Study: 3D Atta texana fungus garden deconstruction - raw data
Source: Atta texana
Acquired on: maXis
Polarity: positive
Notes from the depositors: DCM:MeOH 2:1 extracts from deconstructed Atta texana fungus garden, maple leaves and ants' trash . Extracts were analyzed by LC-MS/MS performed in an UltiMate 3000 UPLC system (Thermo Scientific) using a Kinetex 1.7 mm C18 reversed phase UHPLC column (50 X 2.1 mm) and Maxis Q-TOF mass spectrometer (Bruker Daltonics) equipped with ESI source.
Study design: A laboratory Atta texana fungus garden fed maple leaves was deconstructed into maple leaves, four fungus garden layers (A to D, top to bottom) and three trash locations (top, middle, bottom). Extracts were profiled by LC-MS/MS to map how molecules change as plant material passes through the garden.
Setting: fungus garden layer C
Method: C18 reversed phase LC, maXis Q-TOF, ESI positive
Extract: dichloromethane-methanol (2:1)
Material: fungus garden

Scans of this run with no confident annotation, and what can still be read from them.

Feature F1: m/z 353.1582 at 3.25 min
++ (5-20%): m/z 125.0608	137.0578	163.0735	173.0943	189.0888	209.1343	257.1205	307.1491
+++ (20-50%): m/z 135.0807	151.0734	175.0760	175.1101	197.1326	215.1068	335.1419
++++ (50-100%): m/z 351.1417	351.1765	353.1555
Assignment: Tentative composition C16H26NaO7+. This scan alone may not settle the call.

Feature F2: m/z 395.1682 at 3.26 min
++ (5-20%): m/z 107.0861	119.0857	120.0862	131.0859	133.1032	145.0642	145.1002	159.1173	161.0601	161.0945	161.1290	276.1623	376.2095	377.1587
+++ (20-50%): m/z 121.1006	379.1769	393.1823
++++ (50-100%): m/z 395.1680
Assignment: Tentative composition C20H27O8+. This scan alone may not settle the call.

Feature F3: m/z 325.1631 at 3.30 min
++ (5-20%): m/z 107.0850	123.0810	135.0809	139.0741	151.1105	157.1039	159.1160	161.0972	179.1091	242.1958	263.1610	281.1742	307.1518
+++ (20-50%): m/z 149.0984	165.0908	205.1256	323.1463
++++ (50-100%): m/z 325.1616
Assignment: Neutral losses: H2O to 307.1518, CO2 to 281.1742. By mass alone: 159.1160 C12H15+, 135.0809 C9H11O+, 123.0810 C8H11O+, 107.0850 C8H11+.

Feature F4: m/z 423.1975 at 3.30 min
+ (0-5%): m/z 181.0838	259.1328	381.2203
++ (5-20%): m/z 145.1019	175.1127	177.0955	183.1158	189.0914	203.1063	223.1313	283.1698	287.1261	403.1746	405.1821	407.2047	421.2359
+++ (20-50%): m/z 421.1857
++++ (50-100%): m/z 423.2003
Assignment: Tentative composition C20H32NaO8+.

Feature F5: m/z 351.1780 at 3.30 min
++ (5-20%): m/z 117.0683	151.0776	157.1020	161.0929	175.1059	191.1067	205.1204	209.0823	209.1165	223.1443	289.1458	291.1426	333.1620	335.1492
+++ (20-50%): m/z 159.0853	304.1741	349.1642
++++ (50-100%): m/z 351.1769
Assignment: Tentative composition C17H28NaO6+. This scan alone may not settle the call.

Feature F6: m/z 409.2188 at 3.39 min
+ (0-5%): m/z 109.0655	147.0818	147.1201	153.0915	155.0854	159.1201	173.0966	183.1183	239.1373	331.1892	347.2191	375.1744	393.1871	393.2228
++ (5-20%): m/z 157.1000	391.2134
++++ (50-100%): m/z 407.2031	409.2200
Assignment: Tentative composition C20H34NaO7+.

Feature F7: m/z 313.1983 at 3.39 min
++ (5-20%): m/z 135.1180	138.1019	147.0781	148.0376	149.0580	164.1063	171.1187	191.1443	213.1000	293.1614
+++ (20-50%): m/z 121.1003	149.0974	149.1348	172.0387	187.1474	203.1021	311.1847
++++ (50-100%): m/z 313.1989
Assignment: The ion is C15H30NaO5+. This ion alone may not settle the call.

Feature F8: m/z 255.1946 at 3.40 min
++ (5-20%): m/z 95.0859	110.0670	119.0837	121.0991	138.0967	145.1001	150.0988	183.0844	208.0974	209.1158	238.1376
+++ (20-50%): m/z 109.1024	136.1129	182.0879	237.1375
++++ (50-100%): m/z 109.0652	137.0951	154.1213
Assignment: Tentative composition C15H27O3+. Much of the strong signal is not assigned to this ion.
